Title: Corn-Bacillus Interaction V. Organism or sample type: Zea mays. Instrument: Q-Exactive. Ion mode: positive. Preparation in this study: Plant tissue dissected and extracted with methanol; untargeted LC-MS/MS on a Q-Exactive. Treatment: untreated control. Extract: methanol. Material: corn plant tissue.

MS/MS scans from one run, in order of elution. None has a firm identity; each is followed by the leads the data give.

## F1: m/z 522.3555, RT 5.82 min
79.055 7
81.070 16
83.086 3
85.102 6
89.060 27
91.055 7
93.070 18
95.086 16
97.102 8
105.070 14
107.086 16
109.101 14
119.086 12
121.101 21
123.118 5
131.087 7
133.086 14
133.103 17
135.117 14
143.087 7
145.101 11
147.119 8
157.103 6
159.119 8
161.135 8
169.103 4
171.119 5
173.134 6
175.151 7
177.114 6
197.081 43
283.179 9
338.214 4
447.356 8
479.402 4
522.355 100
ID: Ion C31H49NNaO4+, likely [M+Na]+ of C31H49NO4; structure open. This ion alone may not settle the call. Estimated probability 0.70.
Peak assignments: 79.055 C6H7+; 81.070 C6H9+; 83.086 C6H11+; 91.055 C7H7+; 93.070 C7H9+; 95.086 C7H11+; 97.102 C7H13+; 105.070 C8H9+; 107.086 C8H11+; 109.101 C8H13+; 119.086 C9H11+; 123.118 C9H15+; 135.117 C10H15+; 145.101 C11H13+; 197.081 C10H13O4+; 283.179 C15H25NO4+•; 522.355 precursor

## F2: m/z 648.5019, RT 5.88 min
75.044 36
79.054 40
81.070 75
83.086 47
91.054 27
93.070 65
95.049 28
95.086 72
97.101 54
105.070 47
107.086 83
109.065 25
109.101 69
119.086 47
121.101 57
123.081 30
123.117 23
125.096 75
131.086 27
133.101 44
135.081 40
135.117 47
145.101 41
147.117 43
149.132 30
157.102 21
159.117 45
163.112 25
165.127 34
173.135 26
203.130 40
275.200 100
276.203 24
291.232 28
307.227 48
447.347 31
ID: Low-mass fragments fit 165.127 C11H17O+, 163.112 C11H15O+, 159.117 C12H15+, 157.102 C12H13+, 149.132 C11H17+, 147.117 C11H15+, 145.101 C11H13+, 135.117 C10H15+, 135.081 C9H11O+, 131.086 C10H11+, 125.096 C8H13O+, 123.117 C9H15+, 123.081 C8H11O+, 119.086 C9H11+, 109.101 C8H13+, 109.065 C7H9O+, 107.086 C8H11+, 105.070 C8H9+, 97.101 C7H13+, 95.086 C7H11+, 95.049 C6H7O+, 93.070 C7H9+, 91.054 C7H7+, 83.086 C6H11+, 81.070 C6H9+, 79.054 C6H7+, 75.044 C3H7O2+. Candidate ion formulas, none certain: C35H70NO9+ 0.22. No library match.

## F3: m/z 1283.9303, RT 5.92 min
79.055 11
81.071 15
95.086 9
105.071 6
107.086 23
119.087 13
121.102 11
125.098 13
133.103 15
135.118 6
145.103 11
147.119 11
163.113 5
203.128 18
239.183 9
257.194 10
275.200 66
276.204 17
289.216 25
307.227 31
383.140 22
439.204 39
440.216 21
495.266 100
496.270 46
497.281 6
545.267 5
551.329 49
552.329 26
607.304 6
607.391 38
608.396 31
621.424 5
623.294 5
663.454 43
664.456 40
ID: Low-mass fragments fit 107.086 C8H11+, 105.071 C8H9+, 95.086 C7H11+. Formula: undetermined. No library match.
